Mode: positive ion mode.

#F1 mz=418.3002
strong (>30%): 136.039 [C7H6NO2+] 152.033 [C7H6NO3+]
medium (5-30%): 83.085 [C6H11+] 108.044 [C6H6NO+] 110.060 [C6H8NO+] 137.041 154.050 [C7H8NO3+] 204.067 [C11H10NO3+] 218.080 [C12H12NO3+] 418.294 [C25H40NO4+ (precursor)]
-> Tentatively the lipid FA 18:1 amide of 5-aminosalicylic acid (C25H39NO4, [M+H]+). This scan alone may not settle the call. Elutes at 506 s.

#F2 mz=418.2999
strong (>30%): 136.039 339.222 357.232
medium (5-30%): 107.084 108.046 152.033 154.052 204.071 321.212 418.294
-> The ion is C25H40NO4+. This scan alone may not settle the call. Elutes at 429 s.

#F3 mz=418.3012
strong (>30%): 137.059 [C8H9O2+] 165.092
medium (5-30%): 93.070 [C7H9+] 136.038 [C7H6NO2+] 163.074 [C10H11O2+] 177.090 [C11H13O2+] 189.094 191.102 339.222 357.233
-> Ion formula probably C25H40NO4+. This scan alone may not settle the call. Elutes at 434 s.

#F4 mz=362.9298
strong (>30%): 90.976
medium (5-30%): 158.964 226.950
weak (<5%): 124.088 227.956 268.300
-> Probably not a sample metabolite as such: salt cluster ion, C2H9O10SNa6+. Elutes at 729 s.

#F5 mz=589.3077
strong (>30%): 180.102 [C10H14NO2+] 299.139
medium (5-30%): 124.076 [C7H10NO+] 300.140 301.154 303.171 343.166 464.214 [C26H30N3O5+]
weak (<5%): 302.136 359.032
-> [M+H]+ of C33H40N4O6; a weak lead is C=CC1=C(C)C(Cc2[nH]c(Cc3[nH]c(C=C4NC(=O)C(C)=C4CC)c(C)c3CCC(=O)O)c(CCC(=O)O)c2C)NC1=O or something close to it. Elutes at 399 s.

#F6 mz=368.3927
strong (>30%): 368.388 [C24H50NO+ (precursor)]
medium (5-30%): 88.075 [C4H10NO+] 97.103 102.091 [C5H12NO+] 158.157
weak (<5%): 114.092 [C6H12NO+] 116.107 [C6H14NO+] 121.100 [C9H13+]
-> Ion formula probably C24H50NO+. Elutes at 626 s.

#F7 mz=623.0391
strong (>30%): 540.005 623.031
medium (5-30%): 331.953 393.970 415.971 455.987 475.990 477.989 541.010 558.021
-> Likely inorganic or metal-containing ion. This scan alone may not settle the call. Elutes at 733 s.

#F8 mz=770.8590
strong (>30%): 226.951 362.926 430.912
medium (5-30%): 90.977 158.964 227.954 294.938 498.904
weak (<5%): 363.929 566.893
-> Probably not a sample metabolite as such: salt cluster ion, C11H7O18F6Na10+. This scan alone may not settle the call. Elutes at 728 s.

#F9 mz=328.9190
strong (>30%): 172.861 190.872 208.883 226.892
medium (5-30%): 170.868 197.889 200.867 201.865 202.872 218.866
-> Likely inorganic or metal-containing ion. Elutes at 741 s.

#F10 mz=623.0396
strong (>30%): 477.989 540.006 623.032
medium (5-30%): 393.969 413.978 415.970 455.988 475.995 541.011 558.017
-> Likely inorganic or metal-containing ion. This scan alone may not settle the call. Elutes at 459 s.

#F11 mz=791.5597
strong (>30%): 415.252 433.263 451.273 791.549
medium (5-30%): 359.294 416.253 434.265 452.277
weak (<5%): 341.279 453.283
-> Ion formula probably C48H80KO6+. Another ion of the same compound would help confirm this. Elutes at 417 s.

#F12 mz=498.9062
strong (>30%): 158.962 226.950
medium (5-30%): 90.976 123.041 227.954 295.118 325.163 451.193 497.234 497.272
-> Likely inorganic or metal-containing ion. Elutes at 702 s.

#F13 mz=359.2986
strong (>30%): 81.069 [C6H9+] 93.069 [C7H9+] 95.085 [C7H11+] 107.085 [C8H11+] 109.101 [C8H13+] 121.100 [C9H13+] 135.116 [C10H15+] 147.116 [C11H15+] 149.133 [C11H17+]
medium (5-30%): 119.084 [C9H11+]
-> Tentatively Lithocholic acid, CC(CCC(=O)O)C1CCC2C3CCC4CC(O)CCC4(C)C3CCC12C (C24H40O3, [M+H-H2O]+). Elutes at 417 s.
Structure candidates for C24H40O3 [M+H-H2O]+, most likely first: Lithocholic acid, CC(CCC(=O)O)C1CCC2C3CCC4CC(O)CCC4(C)C3CCC12C: 60%; CC(CCC(=O)O)C1CCC2C3CCC4CCCC(O)C4(C)C3CCC12C: 4%; 7alpha-Hydroxy-5beta-cholan-24-oic Acid, CC(CCC(=O)O)C1CCC2C3C(O)CC4CCCCC4(C)C3CCC12C: 3%; other: 33%

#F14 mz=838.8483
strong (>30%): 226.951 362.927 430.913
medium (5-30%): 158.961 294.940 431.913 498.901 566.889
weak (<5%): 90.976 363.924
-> Probably not a sample metabolite as such: salt cluster ion, C12H8O20F6Na11+. Elutes at 728 s.

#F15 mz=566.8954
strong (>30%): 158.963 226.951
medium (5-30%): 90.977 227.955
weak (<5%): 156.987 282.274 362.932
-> Likely inorganic or metal-containing ion. Elutes at 727 s.

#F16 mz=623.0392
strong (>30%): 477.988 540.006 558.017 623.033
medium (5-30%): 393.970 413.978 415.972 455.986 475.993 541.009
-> Likely inorganic or metal-containing ion. This scan alone may not settle the call. Elutes at 744 s.

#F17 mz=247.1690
strong (>30%): 124.086 [C6H10N3+]
medium (5-30%): 80.946 83.060 [C4H7N2+] 107.063 148.084 [C8H10N3+] 165.111 [C8H13N4+]
weak (<5%): 75.948
-> Ion formula probably C12H19N6+. Elutes at 666 s.

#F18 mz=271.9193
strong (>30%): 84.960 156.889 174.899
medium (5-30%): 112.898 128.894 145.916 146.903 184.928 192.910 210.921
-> Likely inorganic or metal-containing ion. Elutes at 740 s.

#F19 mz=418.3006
strong (>30%): 137.060 [C8H9O2+]
medium (5-30%): 136.039 [C7H6NO2+] 138.063 163.075 [C10H11O2+] 165.090 [C10H13O2+] 177.090 [C11H13O2+] 203.107 [C13H15O2+] 321.212 339.222 357.233
-> Tentatively the lipid FA 18:1 amide of 5-aminosalicylic acid (C25H39NO4, [M+H]+). This scan alone may not settle the call. Elutes at 433 s.

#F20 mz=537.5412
strong (>30%): 282.281 [C18H36NO+]
medium (5-30%): 90.978 123.039 158.962 235.130 237.100 281.296 [C18H37N2+] 283.280 299.304 [C18H39N2O+] 408.792
-> [M+H]+ of C34H68N2O2; a weak lead is N-[2-(hexadecanoylamino)ethyl]hexadecanamide, CCCCCCCCCCCCCCCC(=O)NCCNC(=O)CCCCCCCCCCCCCCC or something close to it. Likely class: Fatty Acyls. Elutes at 684 s.
Structure candidates for C34H68N2O2 [M+H]+, most likely first: N-[2-(hexadecanoylamino)ethyl]hexadecanamide, CCCCCCCCCCCCCCCC(=O)NCCNC(=O)CCCCCCCCCCCCCCC: 69%; other: 31%

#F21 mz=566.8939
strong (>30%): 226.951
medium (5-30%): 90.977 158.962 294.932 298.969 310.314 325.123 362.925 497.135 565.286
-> Likely inorganic or metal-containing ion. Elutes at 703 s.

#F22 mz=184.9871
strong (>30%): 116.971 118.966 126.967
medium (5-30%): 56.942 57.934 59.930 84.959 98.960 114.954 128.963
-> Likely inorganic or metal-containing ion. This scan alone may not settle the call. Elutes at 733 s.

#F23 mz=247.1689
strong (>30%): 124.086 [C6H10N3+]
medium (5-30%): 83.058 [C4H7N2+] 107.061 [C6H7N2+] 125.091 148.087 [C8H10N3+]
weak (<5%): 66.033 [C4H4N+] 75.950 165.111
-> Ion formula probably C12H19N6+. Elutes at 699 s.

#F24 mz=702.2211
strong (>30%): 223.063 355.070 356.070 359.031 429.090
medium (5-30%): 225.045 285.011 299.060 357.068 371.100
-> Likely siloxane background ion. Elutes at 571 s.

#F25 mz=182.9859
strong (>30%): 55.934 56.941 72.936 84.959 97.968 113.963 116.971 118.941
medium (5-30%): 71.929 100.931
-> Likely inorganic or metal-containing ion. Elutes at 736 s.

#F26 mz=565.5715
strong (>30%): 282.280 [C18H36NO+] 310.311 [C20H40NO+]
medium (5-30%): 80.948 281.292 [C18H37N2+] 283.287 299.305 [C18H39N2O+] 309.331 311.310 327.334 [C20H43N2O+] 346.788
-> [M+H]+ of C36H72N2O2; probably N-[2-(hexadecanoylamino)ethyl]octadecanamide, CCCCCCCCCCCCCCCCCC(=O)NCCNC(=O)CCCCCCCCCCCCCCC or a near isomer. Likely class: Fatty Acyls. Elutes at 585 s.
Structure candidates for C36H72N2O2 [M+H]+, most likely first: N-[2-(hexadecanoylamino)ethyl]octadecanamide, CCCCCCCCCCCCCCCCCC(=O)NCCNC(=O)CCCCCCCCCCCCCCC: 73%; other: 27%

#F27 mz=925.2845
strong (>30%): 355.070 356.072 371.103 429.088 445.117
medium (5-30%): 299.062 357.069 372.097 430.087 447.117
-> Likely siloxane background ion. Elutes at 654 s.

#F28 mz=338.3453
strong (>30%): 69.070 [C5H9+] 81.069 [C6H9+] 83.085 [C6H11+] 93.069 [C7H9+] 95.085 [C7H11+] 97.101 [C7H13+] 100.075 [C5H10NO+] 107.084 [C8H11+] 121.099 [C9H13+] 135.115 [C10H15+]
-> Probably FA 22:1 amide, C22H43NO, as [M+H]+. Elutes at 583 s.

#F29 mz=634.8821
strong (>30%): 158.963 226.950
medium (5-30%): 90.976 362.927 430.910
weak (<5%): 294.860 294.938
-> Likely inorganic or metal-containing ion. Elutes at 728 s.

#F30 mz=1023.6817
strong (>30%): 494.327 512.338 513.340
medium (5-30%): 341.285 [C24H37O+] 495.330 514.343
weak (<5%): 496.334 512.274
-> Ion formula probably C62H91N2O10+. Likely class: Steroids and steroid derivatives. Elutes at 421 s.
Structure candidates for C31H45NO5 [2M+H]+, most likely first: CC(CCC(=O)Nc1ccc(O)c(C(=O)O)c1)C1CCC2C3CCC4CC(O)CCC4(C)C3CCC12C (in silico): 19%; other: 81%

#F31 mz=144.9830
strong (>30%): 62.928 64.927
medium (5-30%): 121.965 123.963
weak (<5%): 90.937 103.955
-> Likely inorganic or metal-containing ion. Elutes at 726 s.

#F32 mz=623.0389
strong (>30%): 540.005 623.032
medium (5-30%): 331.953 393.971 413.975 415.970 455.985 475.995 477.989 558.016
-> Likely inorganic or metal-containing ion. This scan alone may not settle the call. Elutes at 614 s.

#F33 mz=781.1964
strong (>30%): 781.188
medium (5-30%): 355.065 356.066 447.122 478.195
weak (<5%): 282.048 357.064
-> Likely siloxane background ion. This scan alone may not settle the call. Elutes at 597 s.

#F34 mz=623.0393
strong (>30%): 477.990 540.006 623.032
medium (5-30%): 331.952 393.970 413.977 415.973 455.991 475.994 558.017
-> Likely inorganic or metal-containing ion. This scan alone may not settle the call. Elutes at 396 s.

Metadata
Sample origin: Homo sapiens
MS platform: maXis
Preparation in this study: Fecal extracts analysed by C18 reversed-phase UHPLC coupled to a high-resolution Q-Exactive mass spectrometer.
Material: feces
Clinical group: ulcerative colitis
Study: IBD Severity Part 2 Human Samples
